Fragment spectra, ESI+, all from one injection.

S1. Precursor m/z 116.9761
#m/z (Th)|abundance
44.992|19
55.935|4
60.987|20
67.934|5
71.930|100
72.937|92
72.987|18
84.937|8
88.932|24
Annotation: Reads as inorganic or metal-containing ion. Confidence 0.80.

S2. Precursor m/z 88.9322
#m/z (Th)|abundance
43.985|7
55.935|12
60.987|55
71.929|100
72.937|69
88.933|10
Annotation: Reads as inorganic or metal-containing ion. Confidence 0.80.

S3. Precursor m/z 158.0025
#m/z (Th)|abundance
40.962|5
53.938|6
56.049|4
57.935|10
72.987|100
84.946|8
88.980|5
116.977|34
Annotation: Reads as inorganic or metal-containing ion. Confidence 0.80.

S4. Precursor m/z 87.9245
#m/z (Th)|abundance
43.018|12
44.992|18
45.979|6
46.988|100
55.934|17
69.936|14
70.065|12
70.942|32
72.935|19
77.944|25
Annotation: Reads as inorganic or metal-containing ion. Confidence 0.80.

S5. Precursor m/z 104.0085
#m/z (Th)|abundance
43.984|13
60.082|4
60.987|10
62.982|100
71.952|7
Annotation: Reads as inorganic or metal-containing ion. Confidence 0.80.

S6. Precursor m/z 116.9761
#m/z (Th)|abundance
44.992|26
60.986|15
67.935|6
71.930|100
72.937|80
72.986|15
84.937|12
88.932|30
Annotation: Reads as inorganic or metal-containing ion. Confidence 0.80.

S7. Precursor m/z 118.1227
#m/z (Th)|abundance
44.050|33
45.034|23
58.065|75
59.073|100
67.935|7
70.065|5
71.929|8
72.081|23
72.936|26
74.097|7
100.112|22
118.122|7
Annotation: Likely N,N-Diethylethanolamine, CCN(CC)CCO (C6H15NO, [M+H]+). Confidence 0.83.
Chance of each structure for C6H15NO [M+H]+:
N,N-Diethylethanolamine, CCN(CC)CCO 83%
something else 17%
Assigned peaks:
44.050 C2H6N+ loss of C4H10O
45.034 C2H5O+ loss of C4H11N
58.065 C3H8N+ loss of C3H8O
70.065 C4H8N+ loss of C2H8O
72.081 C4H10N+ loss of C2H6O
74.097 C4H12N+ loss of C2H4O
100.112 C6H14N+ loss of H2O
118.122 precursor

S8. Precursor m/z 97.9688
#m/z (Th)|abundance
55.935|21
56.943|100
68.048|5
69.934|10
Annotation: Reads as inorganic or metal-containing ion. Confidence 0.80.

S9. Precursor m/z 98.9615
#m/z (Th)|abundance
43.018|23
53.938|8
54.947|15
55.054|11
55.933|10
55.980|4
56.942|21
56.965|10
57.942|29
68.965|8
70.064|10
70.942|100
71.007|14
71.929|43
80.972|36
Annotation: Reads as inorganic or metal-containing ion. Confidence 0.80.

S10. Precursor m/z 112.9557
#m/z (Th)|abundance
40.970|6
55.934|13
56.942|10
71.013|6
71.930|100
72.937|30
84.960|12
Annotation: Reads as inorganic or metal-containing ion. Confidence 0.80.

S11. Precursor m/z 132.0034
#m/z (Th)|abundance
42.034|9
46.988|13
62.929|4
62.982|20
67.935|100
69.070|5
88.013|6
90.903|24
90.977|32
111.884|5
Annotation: Reads as inorganic or metal-containing ion. Confidence 0.80.

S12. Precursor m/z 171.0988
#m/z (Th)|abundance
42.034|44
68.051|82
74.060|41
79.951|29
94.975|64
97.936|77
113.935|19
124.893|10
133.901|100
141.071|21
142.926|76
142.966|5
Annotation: No confident match or formula.

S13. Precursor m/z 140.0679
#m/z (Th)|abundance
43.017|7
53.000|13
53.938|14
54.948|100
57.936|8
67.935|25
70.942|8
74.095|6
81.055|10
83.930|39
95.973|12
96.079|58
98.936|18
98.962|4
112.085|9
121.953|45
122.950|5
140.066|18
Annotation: Ion formula probably C5H11NNaO2+. This spectrum alone may not be enough to confirm it. Much of the strong signal is not assigned to this ion.

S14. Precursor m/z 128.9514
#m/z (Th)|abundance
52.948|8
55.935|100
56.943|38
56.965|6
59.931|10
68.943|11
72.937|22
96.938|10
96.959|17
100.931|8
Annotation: Reads as inorganic or metal-containing ion. Confidence 0.80.

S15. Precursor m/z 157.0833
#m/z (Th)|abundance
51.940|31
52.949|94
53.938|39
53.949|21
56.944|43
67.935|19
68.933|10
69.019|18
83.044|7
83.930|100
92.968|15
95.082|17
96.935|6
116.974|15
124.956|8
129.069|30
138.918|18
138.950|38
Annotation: Reads as inorganic or metal-containing ion. Confidence 0.80.

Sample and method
Organism or sample type: Homo sapiens
MS platform: 6545 Q-TOF LC/MS
Study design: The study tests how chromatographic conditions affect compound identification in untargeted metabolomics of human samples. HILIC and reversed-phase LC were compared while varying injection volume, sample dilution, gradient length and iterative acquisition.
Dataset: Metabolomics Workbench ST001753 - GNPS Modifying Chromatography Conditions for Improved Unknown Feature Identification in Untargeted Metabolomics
Keywords: GNPS
MassIVE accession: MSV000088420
